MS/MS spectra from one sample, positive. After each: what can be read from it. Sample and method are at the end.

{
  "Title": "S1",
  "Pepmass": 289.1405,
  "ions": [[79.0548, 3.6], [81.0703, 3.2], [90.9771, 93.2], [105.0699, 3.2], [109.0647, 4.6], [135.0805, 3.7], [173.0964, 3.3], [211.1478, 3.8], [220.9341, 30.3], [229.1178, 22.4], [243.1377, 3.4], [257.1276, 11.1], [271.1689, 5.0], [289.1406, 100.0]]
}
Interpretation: Ion formula C15H22NaO4+; adduct and structure open. This ion alone may not settle the call. Much of the strong signal is not assigned to this ion. tR 421 s.

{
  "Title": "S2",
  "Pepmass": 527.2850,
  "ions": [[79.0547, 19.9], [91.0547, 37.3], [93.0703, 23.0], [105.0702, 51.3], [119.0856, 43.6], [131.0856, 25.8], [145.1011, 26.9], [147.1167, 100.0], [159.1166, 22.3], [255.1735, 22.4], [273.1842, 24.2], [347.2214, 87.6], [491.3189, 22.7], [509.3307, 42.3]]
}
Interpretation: Best ion formula, uncertain: C27H43O10+. tR 439 s.
Fragment ions: 347.2214: C21H31O4+; 159.1166: C12H15+; 147.1167: C11H15+; 145.1011: C11H13+; 131.0856: C10H11+; 119.0856: C9H11+; 105.0702: C8H9+; 93.0703: C7H9+; 91.0547: C7H7+; 79.0547: C6H7+

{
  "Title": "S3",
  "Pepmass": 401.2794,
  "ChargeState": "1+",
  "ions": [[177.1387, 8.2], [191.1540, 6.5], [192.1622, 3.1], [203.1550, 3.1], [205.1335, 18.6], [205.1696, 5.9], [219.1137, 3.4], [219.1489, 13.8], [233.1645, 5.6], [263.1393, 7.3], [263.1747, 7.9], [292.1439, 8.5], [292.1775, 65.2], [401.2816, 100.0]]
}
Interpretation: Best ion formula, uncertain: C24H37N2O3+. tR 442 s.

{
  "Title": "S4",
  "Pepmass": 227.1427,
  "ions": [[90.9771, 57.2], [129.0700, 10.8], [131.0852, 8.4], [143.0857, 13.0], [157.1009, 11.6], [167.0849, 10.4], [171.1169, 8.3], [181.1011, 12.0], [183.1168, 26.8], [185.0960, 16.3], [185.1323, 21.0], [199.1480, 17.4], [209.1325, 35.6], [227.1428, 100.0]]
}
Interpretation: Ion formula C16H19O+; adduct and structure open. tR 451 s.
Fragment ions: 227.1428: precursor; 209.1325: C16H17+; 199.1480: C15H19+; 185.1323: C14H17+; 185.0960: C13H13O+; 183.1168: C14H15+; 181.1011: C14H13+; 171.1169: C13H15+; 167.0849: C13H11+; 157.1009: C12H13+; 143.0857: C11H11+; 131.0852: C10H11+; 129.0700: C10H9+

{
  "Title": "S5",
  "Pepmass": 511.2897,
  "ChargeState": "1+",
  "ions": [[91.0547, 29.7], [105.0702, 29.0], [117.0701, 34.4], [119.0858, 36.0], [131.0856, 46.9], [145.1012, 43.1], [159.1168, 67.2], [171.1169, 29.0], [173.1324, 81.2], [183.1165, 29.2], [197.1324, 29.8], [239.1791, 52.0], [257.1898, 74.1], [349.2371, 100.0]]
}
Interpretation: A weak lead: MGMG 18:5, C27H42O9, [M+H]+. tR 453 s.
Fragment ions: 349.2371: C21H33O4+; 257.1898: C18H25O+; 239.1791: C18H23+; 197.1324: C15H17+; 183.1165: C14H15+; 173.1324: C13H17+; 171.1169: C13H15+; 159.1168: C12H15+; 145.1012: C11H13+; 131.0856: C10H11+; 119.0858: C9H11+; 117.0701: C9H9+; 105.0702: C8H9+; 91.0547: C7H7+

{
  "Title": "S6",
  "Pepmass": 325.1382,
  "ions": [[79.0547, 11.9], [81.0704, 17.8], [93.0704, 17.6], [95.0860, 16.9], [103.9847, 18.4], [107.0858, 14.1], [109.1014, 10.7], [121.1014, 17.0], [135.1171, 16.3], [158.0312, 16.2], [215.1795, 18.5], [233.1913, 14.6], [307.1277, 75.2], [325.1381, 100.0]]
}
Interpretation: Mass differences fit H2O to 307.1277. Low-mass fragments fit 135.1171 C10H15+, 109.1014 C8H13+, 107.0858 C8H11+, 95.0860 C7H11+, 93.0704 C7H9+, 81.0704 C6H9+, 79.0547 C6H7+. tR 456 s.

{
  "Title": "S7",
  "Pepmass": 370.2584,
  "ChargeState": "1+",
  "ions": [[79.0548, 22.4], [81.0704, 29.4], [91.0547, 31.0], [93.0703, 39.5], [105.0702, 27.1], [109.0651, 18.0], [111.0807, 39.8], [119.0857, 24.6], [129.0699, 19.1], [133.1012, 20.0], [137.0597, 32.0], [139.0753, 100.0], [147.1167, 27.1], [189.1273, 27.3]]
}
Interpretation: Ion formula C20H36NO5+; adduct and structure open. This scan alone may not settle the call. tR 457 s.
Fragment ions: 189.1273: C13H17O+; 147.1167: C11H15+; 139.0753: C8H11O2+; 137.0597: C8H9O2+; 129.0699: C10H9+; 119.0857: C9H11+; 111.0807: C7H11O+; 109.0651: C7H9O+; 105.0702: C8H9+; 93.0703: C7H9+; 91.0547: C7H7+; 81.0704: C6H9+; 79.0548: C6H7+

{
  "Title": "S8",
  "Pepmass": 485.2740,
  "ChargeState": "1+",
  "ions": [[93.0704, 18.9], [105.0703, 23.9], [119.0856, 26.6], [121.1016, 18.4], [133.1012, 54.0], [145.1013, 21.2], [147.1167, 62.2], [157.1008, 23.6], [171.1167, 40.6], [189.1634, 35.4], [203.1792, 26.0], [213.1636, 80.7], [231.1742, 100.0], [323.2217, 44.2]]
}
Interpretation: A weak lead: MGMG 16:4, C25H40O9, [M+H]+. tR 459 s.
Fragment ions: 323.2217: C19H31O4+; 231.1742: C16H23O+; 213.1636: C16H21+; 203.1792: C15H23+; 189.1634: C14H21+; 171.1167: C13H15+; 157.1008: C12H13+; 147.1167: C11H15+; 145.1013: C11H13+; 119.0856: C9H11+; 105.0703: C8H9+; 93.0704: C7H9+

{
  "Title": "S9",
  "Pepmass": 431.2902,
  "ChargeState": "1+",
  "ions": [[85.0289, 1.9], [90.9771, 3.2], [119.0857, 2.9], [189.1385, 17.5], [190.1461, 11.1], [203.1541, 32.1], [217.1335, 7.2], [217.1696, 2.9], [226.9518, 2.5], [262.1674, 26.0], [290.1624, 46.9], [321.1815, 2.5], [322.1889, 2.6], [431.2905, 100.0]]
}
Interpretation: Best ion formula, uncertain: C25H39N2O4+. This ion alone may not settle the call. tR 463 s.
Fragment ions: 431.2905: precursor; 321.1815: C17H25N2O4+; 290.1624: C16H22N2O3+•; 262.1674: C15H22N2O2+•; 217.1696: C14H21N2+; 217.1335: C13H17N2O+; 203.1541: C13H19N2+; 190.1461: C12H18N2+•; 189.1385: C12H17N2+; 119.0857: C9H11+; 85.0289: C4H5O2+

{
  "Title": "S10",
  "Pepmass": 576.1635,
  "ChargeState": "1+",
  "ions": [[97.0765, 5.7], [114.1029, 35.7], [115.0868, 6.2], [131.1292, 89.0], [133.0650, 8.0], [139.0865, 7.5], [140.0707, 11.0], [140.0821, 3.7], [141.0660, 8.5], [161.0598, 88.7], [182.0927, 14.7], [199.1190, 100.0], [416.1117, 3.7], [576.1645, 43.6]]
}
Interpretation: Low-mass fragments fit 141.0660 C6H9N2O2+, 140.0707 C7H10NO2+, 139.0865 C7H11N2O+, 131.1292 C5H15N4+, 115.0868 C5H11N2O+, 114.1029 C5H12N3+, 97.0765 C5H9N2+. tR 464 s.

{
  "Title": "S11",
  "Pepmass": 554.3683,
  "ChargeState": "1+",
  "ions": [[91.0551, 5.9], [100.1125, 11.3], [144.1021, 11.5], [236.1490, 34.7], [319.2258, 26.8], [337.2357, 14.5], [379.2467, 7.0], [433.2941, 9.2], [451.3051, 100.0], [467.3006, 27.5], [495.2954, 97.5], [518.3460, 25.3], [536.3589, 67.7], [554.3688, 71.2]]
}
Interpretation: Mass differences fit H2O to 536.3589, C3H9N to 495.2954. Low-mass fragments fit 144.1021 C7H14NO2+, 100.1125 C6H14N+. tR 473 s.

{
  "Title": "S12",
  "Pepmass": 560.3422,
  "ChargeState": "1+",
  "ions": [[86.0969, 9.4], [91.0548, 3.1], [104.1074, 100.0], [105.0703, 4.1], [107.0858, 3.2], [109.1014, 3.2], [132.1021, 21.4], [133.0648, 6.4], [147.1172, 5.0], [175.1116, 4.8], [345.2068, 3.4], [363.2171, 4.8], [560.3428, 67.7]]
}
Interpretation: Formula candidates: C28H50NO10+ (82% of fragment height). Assuming C28H50NO10+: fragment formulas: 175.1116 C12H15O+, 147.1172 C11H15+, 133.0648 C9H9O+, 105.0703 C8H9+. tR 473 s.

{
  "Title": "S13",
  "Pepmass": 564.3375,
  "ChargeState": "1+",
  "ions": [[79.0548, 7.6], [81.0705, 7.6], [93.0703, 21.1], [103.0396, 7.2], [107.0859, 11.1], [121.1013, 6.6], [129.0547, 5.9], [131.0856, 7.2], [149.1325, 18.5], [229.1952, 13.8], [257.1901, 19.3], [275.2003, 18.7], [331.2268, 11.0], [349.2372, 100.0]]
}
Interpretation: Likely formula C27H46O11 ([M+NH4]+, ion C27H50NO11+). Much of the strong signal is not assigned to this ion. tR 475 s.

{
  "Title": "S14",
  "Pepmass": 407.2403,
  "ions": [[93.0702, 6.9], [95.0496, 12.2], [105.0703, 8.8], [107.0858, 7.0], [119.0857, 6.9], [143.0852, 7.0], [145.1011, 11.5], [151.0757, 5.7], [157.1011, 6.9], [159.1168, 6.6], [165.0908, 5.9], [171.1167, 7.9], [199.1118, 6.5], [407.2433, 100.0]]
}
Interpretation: Likely formula C21H36O6 ([M+Na]+, ion C21H36NaO6+). tR 483 s.
Fragment ions: 407.2433: precursor; 199.1118: C14H15O+; 171.1167: C13H15+; 165.0908: C10H13O2+; 159.1168: C12H15+; 157.1011: C12H13+; 151.0757: C9H11O2+; 145.1011: C11H13+; 143.0852: C11H11+; 119.0857: C9H11+; 107.0858: C8H11+; 105.0703: C8H9+; 95.0496: C6H7O+; 93.0702: C7H9+

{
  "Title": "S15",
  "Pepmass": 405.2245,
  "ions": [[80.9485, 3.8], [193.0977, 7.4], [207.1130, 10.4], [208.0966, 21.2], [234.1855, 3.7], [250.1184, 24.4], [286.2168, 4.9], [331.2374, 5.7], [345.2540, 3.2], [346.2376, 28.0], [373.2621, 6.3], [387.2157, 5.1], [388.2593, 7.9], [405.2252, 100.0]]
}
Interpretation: Mass differences fit H2O to 387.2157. tR 500 s.

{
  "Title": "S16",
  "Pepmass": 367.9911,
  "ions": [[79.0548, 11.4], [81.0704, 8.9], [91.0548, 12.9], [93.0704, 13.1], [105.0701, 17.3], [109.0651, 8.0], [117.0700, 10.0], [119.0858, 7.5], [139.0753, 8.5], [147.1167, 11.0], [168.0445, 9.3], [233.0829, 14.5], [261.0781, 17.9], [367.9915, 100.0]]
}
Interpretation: Tentatively C.I. Disperse Yellow 64, O=C1c2ccccc2C(=O)C1c1nc2ccccc2c(Br)c1O (C18H10BrNO3, [M+H]+). tR 510 s.

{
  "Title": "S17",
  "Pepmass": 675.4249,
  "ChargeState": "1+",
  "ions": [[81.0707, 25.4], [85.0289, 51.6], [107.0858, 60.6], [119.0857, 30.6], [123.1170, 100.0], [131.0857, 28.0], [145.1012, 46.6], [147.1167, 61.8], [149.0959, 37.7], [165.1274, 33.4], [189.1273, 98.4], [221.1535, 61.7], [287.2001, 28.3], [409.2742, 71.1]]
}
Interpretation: Formula candidates: C42H59O7+ (88% of fragment height). Top candidate: [M+H]+ of C42H58O7. Assuming C42H59O7+: fragment formulas: 409.2742 C27H37O3+, 287.2001 C19H27O2+, 221.1535 C14H21O2+, 189.1273 C13H17O+, 165.1274 C11H17O+, 149.0959 C10H13O+, 147.1167 C11H15+, 145.1012 C11H13+, 131.0857 C10H11+, 123.1170 C9H15+, 119.0857 C9H11+, 107.0858 C8H11+, 85.0289 C4H5O2+, 81.0707 C6H9+. tR 524 s.

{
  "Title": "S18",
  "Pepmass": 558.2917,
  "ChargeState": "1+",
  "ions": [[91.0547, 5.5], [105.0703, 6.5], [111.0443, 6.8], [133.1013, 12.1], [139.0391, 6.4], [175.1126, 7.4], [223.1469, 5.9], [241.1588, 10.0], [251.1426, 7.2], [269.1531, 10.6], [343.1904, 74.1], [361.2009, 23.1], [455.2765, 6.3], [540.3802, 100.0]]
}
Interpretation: Low-mass fragments fit 139.0391 C7H7O3+, 111.0443 C6H7O2+, 105.0703 C8H9+, 91.0547 C7H7+. tR 532 s.

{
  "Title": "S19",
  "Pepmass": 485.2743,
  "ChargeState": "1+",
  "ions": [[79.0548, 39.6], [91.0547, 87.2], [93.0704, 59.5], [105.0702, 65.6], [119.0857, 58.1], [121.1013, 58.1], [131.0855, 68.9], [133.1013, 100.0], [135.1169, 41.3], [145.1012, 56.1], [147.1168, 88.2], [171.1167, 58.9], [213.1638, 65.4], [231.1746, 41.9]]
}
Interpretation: A weak lead: MGMG 16:4, C25H40O9, [M+H]+. tR 532 s.
Fragment ions: 231.1746: C16H23O+; 213.1638: C16H21+; 171.1167: C13H15+; 147.1168: C11H15+; 145.1012: C11H13+; 135.1169: C10H15+; 131.0855: C10H11+; 119.0857: C9H11+; 105.0702: C8H9+; 93.0704: C7H9+; 91.0547: C7H7+; 79.0548: C6H7+

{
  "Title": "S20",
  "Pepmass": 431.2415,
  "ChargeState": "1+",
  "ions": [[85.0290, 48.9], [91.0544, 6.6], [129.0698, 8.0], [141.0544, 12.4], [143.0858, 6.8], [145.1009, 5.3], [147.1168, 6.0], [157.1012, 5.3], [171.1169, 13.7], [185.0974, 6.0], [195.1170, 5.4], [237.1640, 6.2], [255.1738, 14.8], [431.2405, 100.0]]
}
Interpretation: Low-mass fragments fit 171.1169 C13H15+, 157.1012 C12H13+, 147.1168 C11H15+, 145.1009 C11H13+, 143.0858 C11H11+, 141.0544 C7H9O3+, 129.0698 C10H9+, 91.0544 C7H7+, 85.0290 C4H5O2+. tR 533 s.

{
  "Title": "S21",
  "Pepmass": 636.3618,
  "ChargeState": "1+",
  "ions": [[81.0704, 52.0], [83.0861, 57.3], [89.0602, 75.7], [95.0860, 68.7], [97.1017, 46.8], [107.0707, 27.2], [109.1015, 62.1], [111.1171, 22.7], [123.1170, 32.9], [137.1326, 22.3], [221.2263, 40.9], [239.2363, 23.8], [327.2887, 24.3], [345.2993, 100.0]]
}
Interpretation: Low-mass fragments fit 137.1326 C10H17+, 123.1170 C9H15+, 111.1171 C8H15+, 109.1015 C8H13+, 107.0707 C4H11O3+, 97.1017 C7H13+, 95.0860 C7H11+, 89.0602 C4H9O2+, 83.0861 C6H11+, 81.0704 C6H9+. tR 536 s.

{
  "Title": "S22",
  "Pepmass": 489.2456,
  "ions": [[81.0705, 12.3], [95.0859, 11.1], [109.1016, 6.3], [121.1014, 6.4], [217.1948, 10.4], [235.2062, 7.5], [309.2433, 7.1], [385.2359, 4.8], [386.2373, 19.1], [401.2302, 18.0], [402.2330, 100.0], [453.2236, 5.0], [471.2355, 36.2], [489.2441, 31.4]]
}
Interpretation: Best ion formula, uncertain: C25H38NaO8+. tR 537 s.

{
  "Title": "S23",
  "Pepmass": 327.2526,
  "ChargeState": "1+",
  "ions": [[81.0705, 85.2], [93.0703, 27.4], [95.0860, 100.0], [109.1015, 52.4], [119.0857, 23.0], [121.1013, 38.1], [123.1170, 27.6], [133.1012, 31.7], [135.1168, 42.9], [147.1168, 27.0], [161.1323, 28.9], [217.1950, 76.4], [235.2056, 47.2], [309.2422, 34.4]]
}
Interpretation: A weak lead: MG 16:2, C19H34O4, [M+H]+. tR 539 s.
Fragment ions: 309.2422: C19H33O3+; 235.2056: C16H27O+; 217.1950: C16H25+; 161.1323: C12H17+; 147.1168: C11H15+; 135.1168: C10H15+; 123.1170: C9H15+; 119.0857: C9H11+; 109.1015: C8H13+; 95.0860: C7H11+; 93.0703: C7H9+; 81.0705: C6H9+

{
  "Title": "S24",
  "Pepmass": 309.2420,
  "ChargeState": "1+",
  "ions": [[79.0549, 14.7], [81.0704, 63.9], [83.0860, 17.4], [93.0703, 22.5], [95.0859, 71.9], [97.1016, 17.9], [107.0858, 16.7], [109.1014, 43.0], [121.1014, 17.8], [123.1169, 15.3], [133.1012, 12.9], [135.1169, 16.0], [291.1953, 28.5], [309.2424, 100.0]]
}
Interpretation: A weak lead: MG 16:2, C19H34O4, [M+H-H2O]+. tR 539 s.
Fragment ions: 309.2424: precursor; 135.1169: C10H15+; 123.1169: C9H15+; 109.1014: C8H13+; 107.0858: C8H11+; 97.1016: C7H13+; 95.0859: C7H11+; 93.0703: C7H9+; 83.0860: C6H11+; 81.0704: C6H9+; 79.0549: C6H7+

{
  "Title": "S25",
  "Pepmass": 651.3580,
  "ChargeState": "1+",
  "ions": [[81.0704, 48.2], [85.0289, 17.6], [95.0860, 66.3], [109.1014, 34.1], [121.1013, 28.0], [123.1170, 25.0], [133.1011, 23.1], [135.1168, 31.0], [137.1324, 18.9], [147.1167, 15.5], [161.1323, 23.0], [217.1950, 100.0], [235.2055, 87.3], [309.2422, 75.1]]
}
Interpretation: Best ion formula, uncertain: C31H55O14+. tR 543 s.
Fragment ions: 309.2422: C19H33O3+; 235.2055: C16H27O+; 217.1950: C16H25+; 161.1323: C12H17+; 147.1167: C11H15+; 137.1324: C10H17+; 135.1168: C10H15+; 123.1170: C9H15+; 109.1014: C8H13+; 95.0860: C7H11+; 85.0289: C4H5O2+; 81.0704: C6H9+

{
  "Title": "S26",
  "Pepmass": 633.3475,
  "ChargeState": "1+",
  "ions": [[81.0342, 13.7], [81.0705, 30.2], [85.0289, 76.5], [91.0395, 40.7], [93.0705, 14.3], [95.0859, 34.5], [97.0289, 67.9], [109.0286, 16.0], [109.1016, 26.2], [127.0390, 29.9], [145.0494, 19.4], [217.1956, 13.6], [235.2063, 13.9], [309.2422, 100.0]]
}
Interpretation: Best ion formula, uncertain: C31H53O13+. tR 544 s.
Fragment ions: 309.2422: C19H33O3+; 235.2063: C16H27O+; 217.1956: C16H25+; 145.0494: C6H9O4+; 127.0390: C6H7O3+; 109.1016: C8H13+; 109.0286: C6H5O2+; 97.0289: C5H5O2+; 95.0859: C7H11+; 93.0705: C7H9+; 91.0395: C3H7O3+; 85.0289: C4H5O2+; 81.0705: C6H9+; 81.0342: C5H5O+

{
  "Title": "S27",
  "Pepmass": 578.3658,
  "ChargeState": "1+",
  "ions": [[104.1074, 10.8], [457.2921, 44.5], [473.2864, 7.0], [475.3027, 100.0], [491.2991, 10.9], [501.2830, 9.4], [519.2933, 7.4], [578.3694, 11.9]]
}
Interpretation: Formula candidates: C30H53NNaO8+ (88% of fragment height). Top candidate: [M+Na]+ of C30H53NO8. Assuming C30H53NNaO8+: main product ions: 519.2933 C27H44NaO8+, 491.2991 C26H44NaO7+, 475.3027 C26H44NaO6+, 457.2921 C26H42NaO5+, 104.1074 C5H14NO+. tR 545 s.

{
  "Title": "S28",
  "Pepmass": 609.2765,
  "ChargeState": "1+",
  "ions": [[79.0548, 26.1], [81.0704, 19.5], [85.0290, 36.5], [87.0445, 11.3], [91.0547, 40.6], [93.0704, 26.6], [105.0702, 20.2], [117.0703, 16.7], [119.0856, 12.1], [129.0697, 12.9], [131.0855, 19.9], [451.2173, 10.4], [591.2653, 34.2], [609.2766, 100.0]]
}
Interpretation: Formula candidates: C27H45O15+ (100% of fragment height); C38H42O5P+ (96% of fragment height); C28H41N4O11+ (100% of fragment height). Top candidate: [M+H]+ of C27H44O15. Assuming C27H45O15+: main product ions: 591.2653 C27H43O14+, 451.2173 C20H35O11+, 131.0855 C10H11+, 129.0697 C10H9+, 119.0856 C9H11+, 117.0703 C9H9+, 105.0702 C8H9+, 93.0704 C7H9+, 91.0547 C7H7+, 87.0445 C4H7O2+, 85.0290 C4H5O2+, 81.0704 C6H9+, 79.0548 C6H7+. tR 550 s.

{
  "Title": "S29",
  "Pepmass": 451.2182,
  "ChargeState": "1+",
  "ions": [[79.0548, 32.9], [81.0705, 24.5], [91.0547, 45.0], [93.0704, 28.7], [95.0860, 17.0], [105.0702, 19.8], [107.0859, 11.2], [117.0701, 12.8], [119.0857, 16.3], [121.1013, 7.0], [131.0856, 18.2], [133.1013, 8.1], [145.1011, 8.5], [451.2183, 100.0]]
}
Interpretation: Formula candidates: C20H35O11+ (100% of fragment height); C21H31N4O7+ (100% of fragment height). Top candidate: [M+H]+ of C20H34O11. Assuming C20H35O11+: assigned ions: 145.1011 C11H13+, 131.0856 C10H11+, 119.0857 C9H11+, 117.0701 C9H9+, 107.0859 C8H11+, 105.0702 C8H9+, 95.0860 C7H11+, 93.0704 C7H9+, 91.0547 C7H7+, 81.0705 C6H9+, 79.0548 C6H7+. tR 556 s.

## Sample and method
Source given for the study: environmental samples
Instrument: Q Exactive
Preparation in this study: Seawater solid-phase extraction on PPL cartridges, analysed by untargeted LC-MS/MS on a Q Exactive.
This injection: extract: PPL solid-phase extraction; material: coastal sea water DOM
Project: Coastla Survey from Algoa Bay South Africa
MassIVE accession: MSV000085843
